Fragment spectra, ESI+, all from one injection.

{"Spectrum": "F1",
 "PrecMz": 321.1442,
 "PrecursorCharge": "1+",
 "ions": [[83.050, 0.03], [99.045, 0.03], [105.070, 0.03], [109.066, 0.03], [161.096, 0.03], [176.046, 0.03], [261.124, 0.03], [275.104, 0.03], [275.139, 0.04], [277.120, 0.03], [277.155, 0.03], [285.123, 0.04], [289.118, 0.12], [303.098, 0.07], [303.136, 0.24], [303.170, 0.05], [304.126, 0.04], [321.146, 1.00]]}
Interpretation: Likely formula C16H20N2O5 ([M+H]+, ion C16H21N2O5+). Elutes at 2.3 min.

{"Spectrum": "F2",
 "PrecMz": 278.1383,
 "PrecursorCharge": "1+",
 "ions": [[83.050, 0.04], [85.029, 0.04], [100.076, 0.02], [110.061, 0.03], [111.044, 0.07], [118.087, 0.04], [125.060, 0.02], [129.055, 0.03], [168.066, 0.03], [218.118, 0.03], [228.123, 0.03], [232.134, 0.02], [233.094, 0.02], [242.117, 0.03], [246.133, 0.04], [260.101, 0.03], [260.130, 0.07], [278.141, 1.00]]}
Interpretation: Mass differences fit 2 H2O to 242.117, CH2O2 to 232.134, C2H4O2 to 218.118. By mass alone: 168.066 C8H10NO3+, 129.055 C6H9O3+, 125.060 C7H9O2+, 118.087 C5H12NO2+, 111.044 C6H7O2+, 110.061 C6H8NO+, 100.076 C5H10NO+. Elutes at 1.4 min.

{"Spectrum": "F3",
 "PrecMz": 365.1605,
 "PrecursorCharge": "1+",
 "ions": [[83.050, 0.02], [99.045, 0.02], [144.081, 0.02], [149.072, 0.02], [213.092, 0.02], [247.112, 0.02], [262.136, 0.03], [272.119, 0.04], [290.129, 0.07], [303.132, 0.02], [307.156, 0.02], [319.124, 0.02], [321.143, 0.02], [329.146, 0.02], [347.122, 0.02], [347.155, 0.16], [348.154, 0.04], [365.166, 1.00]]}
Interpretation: Mass differences fit C2H5NO2 to 290.129. By mass alone: 144.081 C10H10N+. Elutes at 2.5 min.

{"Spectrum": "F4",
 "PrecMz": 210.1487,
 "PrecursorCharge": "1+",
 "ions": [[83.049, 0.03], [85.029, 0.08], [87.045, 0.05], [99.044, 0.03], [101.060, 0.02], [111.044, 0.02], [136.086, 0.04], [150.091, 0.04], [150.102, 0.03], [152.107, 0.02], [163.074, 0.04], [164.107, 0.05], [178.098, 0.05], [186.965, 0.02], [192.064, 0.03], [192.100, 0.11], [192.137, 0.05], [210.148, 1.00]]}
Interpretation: Composition C12H20NO2+; not identified further. Confidence 0.96. Elutes at 1.7 min.
Peak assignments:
- 83.049 = C5H7O+
- 85.029 = C4H5O2+
- 87.045 = C4H7O2+
- 99.044 = C5H7O2+
- 101.060 = C5H9O2+
- 111.044 = C6H7O2+ (C6H13N lost)
- 150.091 = C9H12NO+ (C3H8O lost)
- 152.107 = C9H14NO+ (C3H6O lost)
- 164.107 = C10H14NO+ (C2H6O lost)
- 178.098 = C11H14O2+•
- 210.148 = precursor

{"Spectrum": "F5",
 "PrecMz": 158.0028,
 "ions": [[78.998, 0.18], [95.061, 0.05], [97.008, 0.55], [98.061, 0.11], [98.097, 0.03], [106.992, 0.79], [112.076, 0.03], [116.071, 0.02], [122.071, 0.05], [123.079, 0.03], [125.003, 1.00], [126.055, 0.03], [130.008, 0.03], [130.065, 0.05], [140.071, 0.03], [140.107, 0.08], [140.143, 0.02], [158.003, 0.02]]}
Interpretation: Not annotated. Elutes at 2.4 min.

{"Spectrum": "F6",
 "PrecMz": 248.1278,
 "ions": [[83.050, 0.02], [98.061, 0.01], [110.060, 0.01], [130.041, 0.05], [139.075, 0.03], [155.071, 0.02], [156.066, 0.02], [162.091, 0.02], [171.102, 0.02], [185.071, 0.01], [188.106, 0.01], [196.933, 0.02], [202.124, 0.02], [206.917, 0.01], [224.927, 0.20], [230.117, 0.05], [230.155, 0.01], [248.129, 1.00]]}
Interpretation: Tentative composition C14H18NO3+. Elutes at 1.5 min.

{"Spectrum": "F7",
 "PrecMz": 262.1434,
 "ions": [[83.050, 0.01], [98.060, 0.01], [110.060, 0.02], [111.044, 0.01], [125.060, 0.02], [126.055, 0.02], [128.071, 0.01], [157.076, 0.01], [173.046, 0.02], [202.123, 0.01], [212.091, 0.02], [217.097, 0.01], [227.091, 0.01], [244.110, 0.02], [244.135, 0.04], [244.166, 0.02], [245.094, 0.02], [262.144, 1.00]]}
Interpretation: Composition C15H20NO3+; not identified further. Confidence 0.98. Elutes at 1.5 min.
Peak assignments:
- 83.050 = C5H7O+
- 98.060 = C5H8NO+
- 110.060 = C6H8NO+
- 111.044 = C6H7O2+
- 125.060 = C7H9O2+
- 126.055 = C6H8NO2+
- 128.071 = C6H10NO2+
- 202.123 = C13H16NO+ (C2H4O2 lost)
- 244.110 = C15H16O3+•
- 262.144 = precursor

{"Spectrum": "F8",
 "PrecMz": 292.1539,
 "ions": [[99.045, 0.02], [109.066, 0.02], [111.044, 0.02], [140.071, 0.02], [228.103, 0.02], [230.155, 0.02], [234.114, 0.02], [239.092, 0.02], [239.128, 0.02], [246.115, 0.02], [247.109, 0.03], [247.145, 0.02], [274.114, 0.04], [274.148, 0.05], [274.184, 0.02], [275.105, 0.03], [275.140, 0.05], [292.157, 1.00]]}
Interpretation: By mass alone: 140.071 C7H10NO2+, 111.044 C6H7O2+, 99.045 C5H7O2+. Elutes at 2.5 min.

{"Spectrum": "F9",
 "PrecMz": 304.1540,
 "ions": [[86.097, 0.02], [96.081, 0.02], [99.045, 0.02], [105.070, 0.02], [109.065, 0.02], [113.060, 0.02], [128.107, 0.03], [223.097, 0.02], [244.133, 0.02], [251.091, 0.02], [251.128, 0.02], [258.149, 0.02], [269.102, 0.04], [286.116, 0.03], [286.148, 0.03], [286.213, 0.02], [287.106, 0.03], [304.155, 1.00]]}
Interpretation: Tentative composition C17H22NO4+. Confidence 0.90. Elutes at 2.7 min.
Peak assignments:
- 86.097 = C5H12N+
- 96.081 = C6H10N+
- 99.045 = C5H7O2+
- 105.070 = C8H9+
- 109.065 = C7H9O+
- 113.060 = C6H9O2+
- 128.107 = C7H14NO+
- 223.097 = C12H15O4+ (C5H7N lost)
- 244.133 = C15H18NO2+ (C2H4O2 lost)
- 251.128 = C14H19O4+ (C3H3N lost)
- 258.149 = C16H20NO2+ (CH2O2 lost)
- 304.155 = precursor
Ranked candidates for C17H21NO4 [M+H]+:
- Hydromorphinol, CN1CCC23c4c5ccc(O)c4OC2C(O)CCC3(O)C1C5: 0.23
- Solanapyrone F, CC1C=CC2CC(O)CCC2C1c1cc(N)c(C=O)c(=O)o1: 0.04
- something else: 0.73

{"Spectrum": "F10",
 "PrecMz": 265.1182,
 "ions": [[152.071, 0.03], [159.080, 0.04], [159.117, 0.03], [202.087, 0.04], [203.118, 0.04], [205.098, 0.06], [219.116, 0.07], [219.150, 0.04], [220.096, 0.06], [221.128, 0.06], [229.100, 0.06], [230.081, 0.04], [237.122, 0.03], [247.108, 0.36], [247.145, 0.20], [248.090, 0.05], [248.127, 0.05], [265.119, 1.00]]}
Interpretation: Tentative composition C13H17N2O4+. Confidence 0.75. Elutes at 2.2 min.
Peak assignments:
- 152.071 = C8H10NO2+
- 159.080 = C11H11O+
- 159.117 = C12H15+
- 202.087 = C12H12NO2+ (CH5NO2 lost)
- 203.118 = C12H15N2O+ (CH2O3 lost)
- 205.098 = C11H13N2O2+ (C2H4O2 lost)
- 221.128 = C12H17N2O2+ (CO2 lost)
- 230.081 = C13H12NO3+ (H2O + NH3 lost)
- 247.108 = C13H15N2O3+ (H2O lost)
- 265.119 = precursor

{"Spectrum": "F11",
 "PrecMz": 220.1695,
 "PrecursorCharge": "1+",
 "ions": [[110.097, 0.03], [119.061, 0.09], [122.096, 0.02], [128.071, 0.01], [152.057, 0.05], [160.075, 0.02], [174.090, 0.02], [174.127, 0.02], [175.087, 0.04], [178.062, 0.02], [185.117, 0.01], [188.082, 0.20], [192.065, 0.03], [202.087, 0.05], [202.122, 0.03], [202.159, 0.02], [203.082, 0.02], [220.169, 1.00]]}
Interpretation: Tentative composition C14H22NO+. Elutes at 2.7 min.

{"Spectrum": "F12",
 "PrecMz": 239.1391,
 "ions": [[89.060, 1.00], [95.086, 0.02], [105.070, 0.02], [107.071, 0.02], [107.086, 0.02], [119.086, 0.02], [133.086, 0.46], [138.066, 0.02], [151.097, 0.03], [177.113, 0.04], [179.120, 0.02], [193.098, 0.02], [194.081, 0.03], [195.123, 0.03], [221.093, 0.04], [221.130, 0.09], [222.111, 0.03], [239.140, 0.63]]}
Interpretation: Likely formula C12H18N2O3 ([M+H]+, ion C12H19N2O3+). Confidence 0.84. Elutes at 2.0 min.
Ranked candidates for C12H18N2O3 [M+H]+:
- Secobarbital, C=CCC1(C(C)CCC)C(O)=NC(=O)N=C1O: 0.15
- something else: 0.85

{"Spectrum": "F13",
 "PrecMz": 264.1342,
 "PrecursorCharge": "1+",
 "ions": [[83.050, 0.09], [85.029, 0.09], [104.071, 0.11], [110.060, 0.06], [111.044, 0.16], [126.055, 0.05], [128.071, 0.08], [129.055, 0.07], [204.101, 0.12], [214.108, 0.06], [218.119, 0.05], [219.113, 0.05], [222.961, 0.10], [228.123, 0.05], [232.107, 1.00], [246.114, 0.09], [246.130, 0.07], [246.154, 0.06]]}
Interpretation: Mass differences fit CH4O to 232.107. By mass alone: 129.055 C6H9O3+, 128.071 C6H10NO2+, 126.055 C6H8NO2+, 111.044 C6H7O2+, 110.060 C6H8NO+, 104.071 C4H10NO2+, 85.029 C4H5O2+. Elutes at 1.0 min.

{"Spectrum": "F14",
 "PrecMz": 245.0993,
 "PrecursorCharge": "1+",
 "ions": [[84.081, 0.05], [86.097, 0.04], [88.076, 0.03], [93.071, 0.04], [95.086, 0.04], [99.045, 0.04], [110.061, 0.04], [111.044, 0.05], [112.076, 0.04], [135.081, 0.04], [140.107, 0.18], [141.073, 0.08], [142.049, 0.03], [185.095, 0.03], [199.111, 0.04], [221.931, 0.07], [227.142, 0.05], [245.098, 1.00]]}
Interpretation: By mass alone: 140.107 C8H14NO+, 112.076 C6H10NO+, 95.086 C7H11+. Elutes at 1.7 min.

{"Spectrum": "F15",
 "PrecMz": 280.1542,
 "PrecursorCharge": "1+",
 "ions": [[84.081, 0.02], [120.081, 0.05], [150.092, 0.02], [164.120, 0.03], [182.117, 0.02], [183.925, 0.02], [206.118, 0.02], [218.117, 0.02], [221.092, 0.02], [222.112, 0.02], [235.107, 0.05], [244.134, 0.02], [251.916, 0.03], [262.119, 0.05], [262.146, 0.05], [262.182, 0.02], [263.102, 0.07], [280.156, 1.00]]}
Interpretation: Mass differences fit 2 H2O to 244.134. By mass alone: 150.092 C9H12NO+, 120.081 C8H10N+. Elutes at 1.7 min.

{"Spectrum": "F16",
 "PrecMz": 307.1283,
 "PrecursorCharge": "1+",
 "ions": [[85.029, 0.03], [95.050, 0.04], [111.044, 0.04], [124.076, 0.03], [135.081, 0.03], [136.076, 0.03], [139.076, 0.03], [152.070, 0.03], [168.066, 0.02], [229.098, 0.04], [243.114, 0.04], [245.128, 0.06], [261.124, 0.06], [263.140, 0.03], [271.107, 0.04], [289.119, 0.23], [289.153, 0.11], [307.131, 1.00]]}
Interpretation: Composition C15H19N2O5+; not identified further. This scan alone may not settle the call. Confidence 0.94. Elutes at 2.0 min.
Peak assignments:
- 85.029 = C4H5O2+
- 95.050 = C6H7O+
- 111.044 = C6H7O2+
- 124.076 = C7H10NO+
- 136.076 = C8H10NO+
- 139.076 = C8H11O2+
- 152.070 = C8H10NO2+
- 168.066 = C8H10NO3+
- 229.098 = C13H13N2O2+ (C2H6O3 lost)
- 243.114 = C14H15N2O2+ (CH2O2 + H2O lost)
- 245.128 = C14H17N2O2+ (CH2O3 lost)
- 261.124 = C14H17N2O3+ (CH2O2 lost)
- 263.140 = C14H19N2O3+ (CO2 lost)
- 271.107 = C15H15N2O3+ (2 H2O lost)
- 289.119 = C15H17N2O4+ (H2O lost)
- 307.131 = precursor

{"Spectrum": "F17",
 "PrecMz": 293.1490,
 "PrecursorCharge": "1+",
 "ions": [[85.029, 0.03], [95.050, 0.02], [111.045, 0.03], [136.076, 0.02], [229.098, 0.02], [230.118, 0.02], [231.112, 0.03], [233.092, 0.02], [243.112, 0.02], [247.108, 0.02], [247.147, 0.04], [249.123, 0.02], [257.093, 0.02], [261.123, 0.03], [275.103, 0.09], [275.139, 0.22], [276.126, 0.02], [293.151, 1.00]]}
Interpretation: Likely formula C15H20N2O4 ([M+H]+, ion C15H21N2O4+). Confidence 0.78. Elutes at 2.2 min.
Peak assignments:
- 85.029 = C4H5O2+
- 95.050 = C6H7O+
- 111.045 = C6H7O2+
- 136.076 = C8H10NO+
- 229.098 = C13H13N2O2+ (C2H8O2 lost)
- 230.118 = C14H16NO2+ (CH5NO2 lost)
- 231.112 = C13H15N2O2+ (C2H6O2 lost)
- 233.092 = C12H13N2O3+ (C3H8O lost)
- 243.112 = C14H15N2O2+ (CH6O2 lost)
- 247.108 = C13H15N2O3+ (C2H6O lost)
- 249.123 = C13H17N2O3+ (C2H4O lost)
- 261.123 = C14H17N2O3+ (CH4O lost)
- 275.139 = C15H19N2O3+ (H2O lost)
- 293.151 = precursor

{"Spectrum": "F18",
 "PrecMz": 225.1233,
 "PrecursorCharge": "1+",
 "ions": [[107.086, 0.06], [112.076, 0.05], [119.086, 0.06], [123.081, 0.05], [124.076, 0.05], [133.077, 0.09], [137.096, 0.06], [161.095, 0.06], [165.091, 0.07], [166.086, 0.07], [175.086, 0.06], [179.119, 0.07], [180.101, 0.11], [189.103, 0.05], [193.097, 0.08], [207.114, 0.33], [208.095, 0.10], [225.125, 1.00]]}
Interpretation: Likely formula C11H16N2O3 ([M+H]+, ion C11H17N2O3+). Confidence 0.85. Elutes at 2.1 min.
Peak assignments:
- 107.086 = C8H11+
- 112.076 = C6H10NO+
- 119.086 = C9H11+
- 124.076 = C7H10NO+
- 133.077 = C8H9N2+ (C3H8O3 lost)
- 137.096 = C9H13O+ (C2H4N2O2 lost)
- 165.091 = C10H13O2+ (CH4N2O lost)
- 166.086 = C9H12NO2+ (C2H5NO lost)
- 175.086 = C10H11N2O+ (CH6O2 lost)
- 179.119 = C10H15N2O+ (CH2O2 lost)
- 180.101 = C10H14NO2+ (CH3NO lost)
- 189.103 = C11H13N2O+ (2 H2O lost)
- 193.097 = C10H13N2O2+ (CH4O lost)
- 207.114 = C11H15N2O2+ (H2O lost)
- 225.125 = precursor
Ranked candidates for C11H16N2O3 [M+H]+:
- Butalbital, C=CCC1(CC(C)C)C(=O)NC(=O)NC1=O: 0.16
- Vinbarbital, CCC=C(C)C1(CC)C(=O)NC(=O)NC1=O: 0.05
- something else: 0.79

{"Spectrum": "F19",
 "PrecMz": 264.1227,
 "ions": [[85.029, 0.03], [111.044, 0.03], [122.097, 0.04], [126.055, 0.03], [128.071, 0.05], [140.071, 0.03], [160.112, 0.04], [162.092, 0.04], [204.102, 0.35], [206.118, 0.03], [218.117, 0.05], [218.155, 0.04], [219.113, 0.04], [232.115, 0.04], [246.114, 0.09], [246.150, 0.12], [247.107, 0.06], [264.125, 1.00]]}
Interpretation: Mass differences fit C2H4O2 to 204.102. By mass alone: 160.112 C11H14N+, 140.071 C7H10NO2+, 128.071 C6H10NO2+, 126.055 C6H8NO2+, 122.097 C8H12N+, 111.044 C6H7O2+. Elutes at 1.9 min.

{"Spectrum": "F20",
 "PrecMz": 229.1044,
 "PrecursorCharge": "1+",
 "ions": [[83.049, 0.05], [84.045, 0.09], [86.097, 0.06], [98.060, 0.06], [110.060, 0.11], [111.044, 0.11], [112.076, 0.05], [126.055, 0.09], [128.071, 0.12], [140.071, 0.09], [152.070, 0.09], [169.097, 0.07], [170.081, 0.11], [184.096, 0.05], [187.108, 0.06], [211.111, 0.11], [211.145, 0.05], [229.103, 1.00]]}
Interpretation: By mass alone: 170.081 C8H12NO3+, 152.070 C8H10NO2+, 112.076 C6H10NO+, 110.060 C6H8NO+, 98.060 C5H8NO+, 86.097 C5H12N+. Elutes at 1.4 min.

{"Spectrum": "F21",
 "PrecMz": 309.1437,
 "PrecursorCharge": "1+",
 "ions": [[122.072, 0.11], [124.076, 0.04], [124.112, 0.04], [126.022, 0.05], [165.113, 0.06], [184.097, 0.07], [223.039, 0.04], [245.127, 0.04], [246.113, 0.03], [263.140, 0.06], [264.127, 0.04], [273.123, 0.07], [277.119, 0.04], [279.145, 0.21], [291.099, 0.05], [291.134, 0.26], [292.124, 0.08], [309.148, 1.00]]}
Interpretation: Mass differences fit H2O to 291.134, 2 H2O to 273.123, CH2O2 to 263.140, CH2O2 + H2O to 245.127. By mass alone: 165.113 C8H13N4+, 124.112 C8H14N+, 124.076 C7H10NO+, 122.072 C6H8N3+. Elutes at 2.2 min.

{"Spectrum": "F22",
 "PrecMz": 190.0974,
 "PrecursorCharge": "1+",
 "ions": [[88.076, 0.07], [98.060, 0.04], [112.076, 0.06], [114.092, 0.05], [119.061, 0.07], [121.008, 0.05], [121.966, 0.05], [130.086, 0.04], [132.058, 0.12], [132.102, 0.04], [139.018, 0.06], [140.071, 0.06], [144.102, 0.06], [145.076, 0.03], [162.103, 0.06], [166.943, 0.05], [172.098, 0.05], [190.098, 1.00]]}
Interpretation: Tentative composition C10H12N3O+. Elutes at 1.2 min.

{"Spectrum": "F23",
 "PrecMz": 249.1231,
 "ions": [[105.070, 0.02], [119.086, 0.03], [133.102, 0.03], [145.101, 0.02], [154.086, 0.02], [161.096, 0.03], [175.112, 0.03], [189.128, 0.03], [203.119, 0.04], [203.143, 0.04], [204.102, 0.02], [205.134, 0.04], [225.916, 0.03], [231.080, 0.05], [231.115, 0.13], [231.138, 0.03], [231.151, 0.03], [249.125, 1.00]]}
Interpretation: Tentative composition C13H17N2O3+. Confidence 0.57. Elutes at 1.5 min.
Peak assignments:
- 105.070 = C8H9+
- 119.086 = C9H11+
- 154.086 = C8H12NO2+ (C5H5NO lost)
- 175.112 = C12H15O+ (CH2N2O2 lost)
- 203.119 = C12H15N2O+ (CH2O2 lost)
- 204.102 = C12H14NO2+ (CH3NO lost)
- 205.134 = C12H17N2O+ (CO2 lost)
- 249.125 = precursor

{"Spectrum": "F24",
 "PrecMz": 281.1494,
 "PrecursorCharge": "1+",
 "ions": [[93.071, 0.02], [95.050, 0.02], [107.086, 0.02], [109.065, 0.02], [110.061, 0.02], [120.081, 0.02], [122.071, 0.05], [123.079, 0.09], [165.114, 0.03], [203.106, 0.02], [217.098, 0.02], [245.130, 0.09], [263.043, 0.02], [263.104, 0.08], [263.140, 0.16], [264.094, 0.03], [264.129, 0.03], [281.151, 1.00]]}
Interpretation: Tentative composition C14H21N2O4+. Elutes at 1.0 min.

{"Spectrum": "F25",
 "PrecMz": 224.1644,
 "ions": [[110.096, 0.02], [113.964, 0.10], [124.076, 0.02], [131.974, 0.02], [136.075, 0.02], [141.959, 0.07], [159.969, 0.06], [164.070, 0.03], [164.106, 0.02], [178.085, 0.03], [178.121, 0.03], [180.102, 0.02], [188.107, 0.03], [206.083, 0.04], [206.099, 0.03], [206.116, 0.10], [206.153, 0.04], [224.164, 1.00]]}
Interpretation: Tentative composition C13H22NO2+. The call may need more than this one scan. Elutes at 1.9 min.

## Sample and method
Source given for the study: environmental samples
Instrument: Q Exactive
Preparation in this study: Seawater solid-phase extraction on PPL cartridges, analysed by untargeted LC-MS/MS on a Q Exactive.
Material: coastal sea water DOM
Extract: PPL solid-phase extraction
Dataset: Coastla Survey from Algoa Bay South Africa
